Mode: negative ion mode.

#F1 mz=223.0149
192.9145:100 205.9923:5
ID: Reads as inorganic or metal-containing ion. Energy setting: 35.

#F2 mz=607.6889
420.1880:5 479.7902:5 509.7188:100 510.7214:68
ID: Reads as inorganic or metal-containing ion. Energy setting: 35.

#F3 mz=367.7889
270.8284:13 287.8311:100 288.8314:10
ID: Reads as inorganic or metal-containing ion. Energy setting: 35.
